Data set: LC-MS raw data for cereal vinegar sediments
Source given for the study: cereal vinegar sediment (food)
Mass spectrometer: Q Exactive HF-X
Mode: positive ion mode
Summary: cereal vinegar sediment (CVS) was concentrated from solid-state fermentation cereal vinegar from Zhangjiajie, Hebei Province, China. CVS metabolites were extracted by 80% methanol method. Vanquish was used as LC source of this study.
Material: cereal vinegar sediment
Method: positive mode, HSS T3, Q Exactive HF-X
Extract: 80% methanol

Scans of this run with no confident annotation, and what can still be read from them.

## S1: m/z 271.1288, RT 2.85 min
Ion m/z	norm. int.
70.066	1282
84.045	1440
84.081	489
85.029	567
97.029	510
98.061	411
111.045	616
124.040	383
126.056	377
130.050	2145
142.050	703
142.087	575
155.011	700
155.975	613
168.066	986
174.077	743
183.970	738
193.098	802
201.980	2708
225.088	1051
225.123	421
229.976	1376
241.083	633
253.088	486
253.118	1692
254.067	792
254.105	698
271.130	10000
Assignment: Ion formula C12H19N2O5+; adduct and structure open. Another ion of the same compound would help confirm this. Estimated probability 0.97.
Peak assignments: 70.066 = C4H8N+ | 84.045 = C4H6NO+ | 84.081 = C5H10N+ | 85.029 = C4H5O2+ | 97.029 = C5H5O2+ | 98.061 = C5H8NO+ | 111.045 = C6H7O2+ | 124.040 = C6H6NO2+ | 126.056 = C6H8NO2+ | 130.050 = C5H8NO3+ | 142.050 = C6H8NO3+ | 142.087 = C7H12NO2+ | 168.066 = C8H10NO3+ | 174.077 = C7H12NO4+ | 193.098 = C10H13N2O2+ | 225.088 = C10H13N2O4+ | 241.083 = C10H13N2O5+ | 271.130 = C12H19N2O5+ precursor

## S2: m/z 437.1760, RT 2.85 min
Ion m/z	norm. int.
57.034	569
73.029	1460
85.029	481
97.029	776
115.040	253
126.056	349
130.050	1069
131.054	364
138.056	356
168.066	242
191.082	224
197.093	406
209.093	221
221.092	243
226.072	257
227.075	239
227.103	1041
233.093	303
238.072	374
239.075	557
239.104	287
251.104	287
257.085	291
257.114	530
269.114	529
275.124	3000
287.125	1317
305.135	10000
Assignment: C17H29N2O11+; most likely C17H28N2O11 as [M+H]+. No structure assigned. Estimated probability 0.72.
Peak assignments: 57.034 = C3H5O+ | 73.029 = C3H5O2+ | 85.029 = C4H5O2+ | 97.029 = C5H5O2+ | 130.050 = C5H8NO3+ | 197.093 = C9H13N2O3+ | 227.103 = C10H15N2O4+ | 257.114 = C11H17N2O5+ | 269.114 = C12H17N2O5+ | 275.124 = C11H19N2O6+ | 287.125 = C12H19N2O6+ | 305.135 = C12H21N2O7+

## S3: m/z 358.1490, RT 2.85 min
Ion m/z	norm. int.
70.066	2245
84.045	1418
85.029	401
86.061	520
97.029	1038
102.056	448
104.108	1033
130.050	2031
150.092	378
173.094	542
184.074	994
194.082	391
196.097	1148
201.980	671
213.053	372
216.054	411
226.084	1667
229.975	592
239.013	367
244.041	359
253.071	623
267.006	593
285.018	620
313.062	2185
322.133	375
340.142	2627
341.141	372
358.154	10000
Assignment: Mass differences fit C6H10O5 to 196.097. Low-mass fragments fit 150.092 C9H12NO+, 130.050 C5H8NO3+, 104.108 C5H14NO+, 102.056 C4H8NO2+, 97.029 C5H5O2+, 86.061 C4H8NO+, 85.029 C4H5O2+, 84.045 C4H6NO+, 70.066 C4H8N+. No confident formula. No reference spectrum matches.

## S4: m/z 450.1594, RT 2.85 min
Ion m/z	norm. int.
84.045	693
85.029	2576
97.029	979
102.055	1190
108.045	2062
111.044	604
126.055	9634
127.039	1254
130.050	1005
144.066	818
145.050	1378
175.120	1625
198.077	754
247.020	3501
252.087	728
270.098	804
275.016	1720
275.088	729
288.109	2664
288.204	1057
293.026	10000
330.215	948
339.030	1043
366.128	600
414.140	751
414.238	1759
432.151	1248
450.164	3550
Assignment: Mass differences fit H2O to 432.151, C6H10O5 to 288.109, C12H20O10 to 126.055. Low-mass fragments fit 145.050 C6H9O4+, 144.066 C6H10NO3+, 130.050 C5H8NO3+, 127.039 C6H7O3+, 126.055 C6H8NO2+, 111.044 C6H7O2+, 108.045 C6H6NO+, 102.055 C4H8NO2+, 97.029 C5H5O2+, 85.029 C4H5O2+, 84.045 C4H6NO+. No confident formula. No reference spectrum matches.

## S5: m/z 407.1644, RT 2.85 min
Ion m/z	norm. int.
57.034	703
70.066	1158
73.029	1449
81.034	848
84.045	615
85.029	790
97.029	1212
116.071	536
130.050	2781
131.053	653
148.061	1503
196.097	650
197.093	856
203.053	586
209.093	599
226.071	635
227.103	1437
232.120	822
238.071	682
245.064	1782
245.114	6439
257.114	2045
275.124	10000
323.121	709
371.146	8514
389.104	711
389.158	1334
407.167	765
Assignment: C16H27N2O10+; most likely C16H26N2O10 as [M+H]+. No structure assigned. Estimated probability 0.74.
Peak assignments: 57.034 = C3H5O+ | 70.066 = C4H8N+ | 73.029 = C3H5O2+ | 81.034 = C5H5O+ | 84.045 = C4H6NO+ | 85.029 = C4H5O2+ | 97.029 = C5H5O2+ | 116.071 = C5H10NO2+ | 130.050 = C5H8NO3+ | 148.061 = C5H10NO4+ | 196.097 = C10H14NO3+ | 197.093 = C9H13N2O3+ | 209.093 = C10H13N2O3+ | 227.103 = C10H15N2O4+ | 232.120 = C10H18NO5+ | 245.114 = C10H17N2O5+ | 257.114 = C11H17N2O5+ | 275.124 = C11H19N2O6+ | 371.146 = C16H23N2O8+ | 389.158 = C16H25N2O9+ | 407.167 = C16H27N2O10+ precursor

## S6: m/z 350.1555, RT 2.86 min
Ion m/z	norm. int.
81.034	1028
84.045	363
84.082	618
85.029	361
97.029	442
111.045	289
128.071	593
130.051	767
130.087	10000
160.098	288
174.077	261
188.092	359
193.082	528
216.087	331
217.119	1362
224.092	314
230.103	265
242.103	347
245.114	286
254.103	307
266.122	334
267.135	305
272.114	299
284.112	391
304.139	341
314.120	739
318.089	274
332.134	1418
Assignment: Best ion formula, uncertain: C13H24N3O8+. Estimated probability 0.56.
Peak assignments: 81.034 = C5H5O+ | 84.082 = C5H10N+ | 97.029 = C5H5O2+ | 128.071 = C6H10NO2+ | 130.051 = C5H8NO3+ | 130.087 = C6H12NO2+ | 193.082 = C6H13N2O5+ | 217.119 = C9H17N2O4+

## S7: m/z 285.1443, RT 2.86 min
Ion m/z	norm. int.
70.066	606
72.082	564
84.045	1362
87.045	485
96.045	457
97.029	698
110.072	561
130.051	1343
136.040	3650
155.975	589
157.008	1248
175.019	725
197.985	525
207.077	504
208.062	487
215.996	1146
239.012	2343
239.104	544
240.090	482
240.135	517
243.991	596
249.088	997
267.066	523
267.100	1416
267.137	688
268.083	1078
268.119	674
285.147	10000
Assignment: Best ion formula, uncertain: C13H21N2O5+.

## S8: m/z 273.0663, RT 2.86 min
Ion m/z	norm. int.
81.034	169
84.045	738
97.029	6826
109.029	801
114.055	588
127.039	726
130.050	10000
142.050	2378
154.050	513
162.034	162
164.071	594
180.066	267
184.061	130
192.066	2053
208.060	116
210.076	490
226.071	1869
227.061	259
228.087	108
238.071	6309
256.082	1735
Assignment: Low-mass fragments fit 142.050 C6H8NO3+, 130.050 C5H8NO3+, 114.055 C5H8NO2+, 109.029 C6H5O2+, 84.045 C4H6NO+. No confident formula. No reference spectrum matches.

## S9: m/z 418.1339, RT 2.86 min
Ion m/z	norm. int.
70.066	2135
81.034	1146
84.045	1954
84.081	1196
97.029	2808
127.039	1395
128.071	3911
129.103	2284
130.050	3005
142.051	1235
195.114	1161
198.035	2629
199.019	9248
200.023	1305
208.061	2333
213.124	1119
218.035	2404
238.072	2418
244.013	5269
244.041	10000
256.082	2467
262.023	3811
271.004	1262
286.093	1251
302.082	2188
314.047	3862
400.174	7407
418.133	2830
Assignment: Best ion formula, uncertain: C17H24NO11+. Another ion of the same compound would help confirm this.

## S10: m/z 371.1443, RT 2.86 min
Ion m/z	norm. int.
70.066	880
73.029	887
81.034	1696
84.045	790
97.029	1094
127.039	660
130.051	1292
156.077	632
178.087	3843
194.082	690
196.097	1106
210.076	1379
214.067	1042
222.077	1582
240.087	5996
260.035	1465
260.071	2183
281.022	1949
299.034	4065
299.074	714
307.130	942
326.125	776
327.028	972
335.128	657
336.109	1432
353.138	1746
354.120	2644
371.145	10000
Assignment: Best ion formula, uncertain: C16H23N2O8+. This scan alone may not settle the call. Estimated probability 0.83.
Peak assignments: 70.066 = C4H8N+ | 73.029 = C3H5O2+ | 81.034 = C5H5O+ | 84.045 = C4H6NO+ | 97.029 = C5H5O2+ | 127.039 = C6H7O3+ | 130.051 = C5H8NO3+ | 178.087 = C10H12NO2+ | 194.082 = C10H12NO3+ | 196.097 = C10H14NO3+ | 222.077 = C11H12NO4+ | 240.087 = C11H14NO5+ | 307.130 = C15H19N2O5+ | 326.125 = C15H20NO7+ | 336.109 = C16H18NO7+ | 354.120 = C16H20NO8+ | 371.145 = C16H23N2O8+ precursor

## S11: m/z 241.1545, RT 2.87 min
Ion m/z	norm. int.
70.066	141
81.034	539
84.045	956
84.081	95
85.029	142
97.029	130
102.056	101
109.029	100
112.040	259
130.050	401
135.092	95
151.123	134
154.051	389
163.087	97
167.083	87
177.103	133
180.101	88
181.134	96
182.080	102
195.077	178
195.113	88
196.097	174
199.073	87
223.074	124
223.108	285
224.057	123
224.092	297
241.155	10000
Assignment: Best ion formula, uncertain: C12H21N2O3+. Another ion of the same compound would help confirm this. Estimated probability 0.59.
Peak assignments: 70.066 = C4H8N+ | 81.034 = C5H5O+ | 84.045 = C4H6NO+ | 84.081 = C5H10N+ | 85.029 = C4H5O2+ | 97.029 = C5H5O2+ | 102.056 = C4H8NO2+ | 109.029 = C6H5O2+ | 112.040 = C5H6NO2+ | 130.050 = C5H8NO3+ | 135.092 = C8H11N2+ | 151.123 = C9H15N2+ | 154.051 = C7H8NO3+ | 163.087 = C9H11N2O+ | 167.083 = C8H11N2O2+ | 177.103 = C10H13N2O+ | 181.134 = C10H17N2O+ | 195.113 = C10H15N2O2+ | 196.097 = C10H14NO3+ | 241.155 = C12H21N2O3+ precursor

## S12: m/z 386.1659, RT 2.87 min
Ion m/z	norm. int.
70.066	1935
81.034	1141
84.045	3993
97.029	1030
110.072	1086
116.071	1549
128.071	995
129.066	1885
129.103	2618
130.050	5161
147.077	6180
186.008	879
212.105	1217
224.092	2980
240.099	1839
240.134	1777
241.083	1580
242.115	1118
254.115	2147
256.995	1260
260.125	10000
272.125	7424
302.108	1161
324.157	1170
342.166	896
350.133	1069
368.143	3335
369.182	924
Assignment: Low-mass fragments fit 147.077 C5H11N2O3+, 130.050 C5H8NO3+, 129.103 C6H13N2O+, 129.066 C5H9N2O2+, 128.071 C6H10NO2+, 116.071 C5H10NO2+, 110.072 C5H8N3+, 97.029 C5H5O2+, 84.045 C4H6NO+, 81.034 C5H5O+, 70.066 C4H8N+. No confident formula. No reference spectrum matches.

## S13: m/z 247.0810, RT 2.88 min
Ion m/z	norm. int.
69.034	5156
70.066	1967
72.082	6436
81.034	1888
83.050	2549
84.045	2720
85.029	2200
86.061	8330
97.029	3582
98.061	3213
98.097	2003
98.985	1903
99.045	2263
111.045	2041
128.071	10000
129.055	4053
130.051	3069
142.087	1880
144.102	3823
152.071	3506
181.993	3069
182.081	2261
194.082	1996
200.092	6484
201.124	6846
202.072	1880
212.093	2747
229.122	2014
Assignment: Mass differences fit C6H10O5 to 85.029. Low-mass fragments fit 152.071 C8H10NO2+, 142.087 C7H12NO2+, 130.051 C5H8NO3+, 129.055 C6H9O3+, 128.071 C6H10NO2+, 111.045 C6H7O2+, 99.045 C5H7O2+, 98.061 C5H8NO+, 97.029 C5H5O2+, 86.061 C4H8NO+, 85.029 C4H5O2+, 84.045 C4H6NO+, 83.050 C5H7O+, 81.034 C5H5O+, 72.082 C4H10N+, 70.066 C4H8N+, 69.034 C4H5O+. No confident formula. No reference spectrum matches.

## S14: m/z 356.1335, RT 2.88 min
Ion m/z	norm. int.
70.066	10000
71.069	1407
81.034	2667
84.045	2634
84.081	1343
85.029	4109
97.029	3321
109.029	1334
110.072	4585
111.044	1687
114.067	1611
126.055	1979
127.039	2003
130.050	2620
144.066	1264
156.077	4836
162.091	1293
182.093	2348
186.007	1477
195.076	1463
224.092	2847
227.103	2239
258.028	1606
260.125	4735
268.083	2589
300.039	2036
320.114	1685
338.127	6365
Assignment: Mass differences fit 2 H2O to 320.114, C5H8O4 to 224.092. Low-mass fragments fit 156.077 C6H10N3O2+, 144.066 C6H10NO3+, 130.050 C5H8NO3+, 127.039 C6H7O3+, 126.055 C6H8NO2+, 114.067 C4H8N3O+, 111.044 C6H7O2+, 110.072 C5H8N3+, 109.029 C6H5O2+, 97.029 C5H5O2+, 85.029 C4H5O2+, 84.081 C5H10N+, 84.045 C4H6NO+, 81.034 C5H5O+, 70.066 C4H8N+. No confident formula. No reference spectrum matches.

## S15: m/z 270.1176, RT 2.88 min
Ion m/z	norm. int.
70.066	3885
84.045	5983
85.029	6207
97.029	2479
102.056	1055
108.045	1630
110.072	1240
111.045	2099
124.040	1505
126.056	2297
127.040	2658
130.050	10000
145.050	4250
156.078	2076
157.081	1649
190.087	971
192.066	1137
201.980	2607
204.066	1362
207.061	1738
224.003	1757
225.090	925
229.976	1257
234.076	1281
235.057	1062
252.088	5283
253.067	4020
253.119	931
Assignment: Best ion formula, uncertain: C9H20NO8+. Estimated probability 0.53.
Peak assignments: 70.066 = C4H8N+ | 84.045 = C4H6NO+ | 85.029 = C4H5O2+ | 97.029 = C5H5O2+ | 102.056 = C4H8NO2+ | 108.045 = C6H6NO+ | 111.045 = C6H7O2+ | 124.040 = C6H6NO2+ | 126.056 = C6H8NO2+ | 127.040 = C6H7O3+ | 130.050 = C5H8NO3+ | 145.050 = C6H9O4+

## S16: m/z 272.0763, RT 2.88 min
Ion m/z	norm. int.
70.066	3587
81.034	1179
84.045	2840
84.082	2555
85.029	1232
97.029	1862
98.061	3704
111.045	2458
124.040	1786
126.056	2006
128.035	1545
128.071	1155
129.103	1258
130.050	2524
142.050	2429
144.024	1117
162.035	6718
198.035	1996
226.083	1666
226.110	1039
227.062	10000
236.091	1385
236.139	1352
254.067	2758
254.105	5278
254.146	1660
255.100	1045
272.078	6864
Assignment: Best ion formula, uncertain: C11H14NO7+. Another ion of the same compound would help confirm this.

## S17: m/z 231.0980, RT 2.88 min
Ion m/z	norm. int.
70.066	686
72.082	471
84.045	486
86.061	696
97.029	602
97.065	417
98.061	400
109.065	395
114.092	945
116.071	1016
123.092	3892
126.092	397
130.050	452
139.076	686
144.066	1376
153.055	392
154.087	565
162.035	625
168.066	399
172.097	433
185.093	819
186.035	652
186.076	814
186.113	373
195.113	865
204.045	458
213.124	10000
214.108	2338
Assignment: C9H15N2O5+; most likely C9H14N2O5 as [M+H]+. No structure assigned. Some main peaks are unassigned, so the spectrum may be mixed.

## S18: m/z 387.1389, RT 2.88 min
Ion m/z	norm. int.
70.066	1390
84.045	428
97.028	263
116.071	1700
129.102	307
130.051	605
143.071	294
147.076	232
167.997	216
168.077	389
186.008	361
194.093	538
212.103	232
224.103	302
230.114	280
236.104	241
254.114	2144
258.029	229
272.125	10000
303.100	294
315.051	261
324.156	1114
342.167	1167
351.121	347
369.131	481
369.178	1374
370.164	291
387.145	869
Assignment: Best ion formula, uncertain: C16H23N2O9+. The call may need more than this one scan.

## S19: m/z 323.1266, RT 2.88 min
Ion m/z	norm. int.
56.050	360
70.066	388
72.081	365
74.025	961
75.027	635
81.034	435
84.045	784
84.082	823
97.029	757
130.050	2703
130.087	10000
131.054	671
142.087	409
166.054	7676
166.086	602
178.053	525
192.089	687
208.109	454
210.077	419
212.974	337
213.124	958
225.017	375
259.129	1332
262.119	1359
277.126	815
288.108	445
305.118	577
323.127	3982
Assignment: Candidate ion formulas, none certain: C12H23N2O6S+ (score 0.56, explains 70%). The first would be C12H22N2O6S as [M+H]+. If C12H23N2O6S+: fragment formulas: 305.118 C12H21N2O5S+, 259.129 C11H19N2O5+, 213.124 C10H17N2O3+, 210.077 C10H12NO4+, 178.053 C6H12NO3S+, 166.054 C5H12NO3S+, 142.087 C7H12NO2+, 130.087 C6H12NO2+, 130.050 C5H8NO3+, 97.029 C5H5O2+, 84.082 C5H10N+, 84.045 C4H6NO+, 81.034 C5H5O+, 75.027 C3H7S+, 74.025 C2H4NO2+. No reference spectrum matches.
